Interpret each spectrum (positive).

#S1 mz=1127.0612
strong (>30%): 715.6561 [C47H87O4+] 1127.0630 [precursor]
medium (5-30%): 827.7811 [C55H103O4+]
weak (<5%): 687.6312 [C45H83O4+] 713.6391 717.6754 [C47H89O4+] 741.6794 743.6876 [C49H91O4+] 1110.0396 [C73H137O6+ loss of NH3]
ID: Likely formula C73H136O6 ([M+NH4]+, ion C73H140NO6+). tR 13.0 min.

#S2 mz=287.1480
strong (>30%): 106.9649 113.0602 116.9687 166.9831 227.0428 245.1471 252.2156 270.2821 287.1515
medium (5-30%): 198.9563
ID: Best ion formula, uncertain: C14H23O6+. A better scan would help confirm this. tR 18.2 min.

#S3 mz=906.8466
strong (>30%): 906.8364
medium (5-30%): 604.5389 605.5463 606.5489 607.5555 633.5756
weak (<5%): 577.5182 [C37H69O4+] 579.5263 603.5512 782.5634
ID: The ion is C57H112NO6+. tR 14.6 min.

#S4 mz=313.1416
strong (>30%): 91.0550 [C7H7+] 149.0233 [C8H5O3+]
medium (5-30%): 118.0866 119.0897 205.0864 [C12H13O3+] 313.1446 [precursor]
weak (<5%): 59.0629 271.9390 277.2162 294.9048
ID: [M+H]+ of C19H20O4; a weak lead is Benzyl butyl phthalate, CCCCOC(=O)c1ccccc1C(=O)OCc1ccccc1 or something close to it. This spectrum alone may not be enough to confirm it. tR 18.4 min.
Ranked candidates for C19H20O4 [M+H]+: 0.50 Benzyl butyl phthalate, CCCCOC(=O)c1ccccc1C(=O)OCc1ccccc1; 0.50 other

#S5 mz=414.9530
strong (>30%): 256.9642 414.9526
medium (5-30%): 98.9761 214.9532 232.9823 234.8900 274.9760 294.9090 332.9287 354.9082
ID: Likely inorganic or metal-containing ion. tR 18.5 min.

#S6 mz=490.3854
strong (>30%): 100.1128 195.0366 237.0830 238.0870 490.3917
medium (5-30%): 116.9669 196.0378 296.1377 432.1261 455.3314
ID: Small ions: 100.1128 C6H14N+. tR 16.1 min.

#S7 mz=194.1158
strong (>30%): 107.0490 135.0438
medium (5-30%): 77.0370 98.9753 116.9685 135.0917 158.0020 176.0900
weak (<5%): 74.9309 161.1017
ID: Mass differences fit C3H9N to 135.0438. Small ions: 135.0917 C8H11N2+. tR 18.3 min.

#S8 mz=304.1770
strong (>30%): 113.0605 [C6H9O2+]
medium (5-30%): 69.0353 287.1495 [C14H23O6+ loss of NH3] 304.1756 [precursor]
weak (<5%): 183.9535 262.9822
ID: [M+NH4]+ of C14H22O6; a weak lead is C=C(C)C(=O)OCCOCCOCCOC(=O)C(=C)C or something close to it. Likely class: Carboxylic acids and derivatives. tR 14.5 min.
Ranked candidates for C14H22O6 [M+NH4]+: 0.47 C=C(C)C(=O)OCCOCCOCCOC(=O)C(=C)C; 0.53 other

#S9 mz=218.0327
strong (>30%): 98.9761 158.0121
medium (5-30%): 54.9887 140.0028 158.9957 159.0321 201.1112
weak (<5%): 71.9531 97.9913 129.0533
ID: Probably not a sample metabolite as such: calcium adduct ion, CaC6H12NO5+. tR 18.2 min.

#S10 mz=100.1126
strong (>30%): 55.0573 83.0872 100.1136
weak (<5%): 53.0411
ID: The ion is C6H14N+. tR 18.2 min.

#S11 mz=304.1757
strong (>30%): 113.0604 [C6H9O2+]
medium (5-30%): 69.0357 287.1487 [C14H23O6+ loss of NH3] 304.1761 [precursor]
weak (<5%): 183.9528 262.9810
ID: [M+NH4]+ of C14H22O6; a weak lead is C=C(C)C(=O)OCCOCCOCCOC(=O)C(=C)C or something close to it. Likely class: Carboxylic acids and derivatives. tR 15.2 min.
Ranked candidates for C14H22O6 [M+NH4]+: 0.47 C=C(C)C(=O)OCCOCCOCCOC(=O)C(=C)C; 0.53 other

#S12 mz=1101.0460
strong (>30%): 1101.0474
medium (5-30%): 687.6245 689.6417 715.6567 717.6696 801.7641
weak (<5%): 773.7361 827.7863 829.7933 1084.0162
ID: The ion is C71H138NO6+. tR 13.0 min.

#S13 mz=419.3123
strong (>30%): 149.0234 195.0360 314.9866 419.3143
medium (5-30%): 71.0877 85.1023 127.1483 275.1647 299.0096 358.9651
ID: The ion is C26H43O4+. tR 16.3 min.

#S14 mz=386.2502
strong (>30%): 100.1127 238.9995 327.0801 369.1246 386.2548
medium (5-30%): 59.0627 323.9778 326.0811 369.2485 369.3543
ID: Small ions: 100.1127 C6H14N+. tR 14.4 min.

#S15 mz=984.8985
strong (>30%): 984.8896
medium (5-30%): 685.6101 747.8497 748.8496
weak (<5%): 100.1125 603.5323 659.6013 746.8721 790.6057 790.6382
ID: Best ion formula, uncertain: C63H118NO6+. tR 14.1 min.

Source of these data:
Sample origin: Homo sapiens
Method: positive mode QTOF
Material: cultured liver cells
Strain: HepG2
Study: Metabolomics Workbench ST000665 - GNPS - Nonalcoholic fatty liver disease (NAFLD) Studies
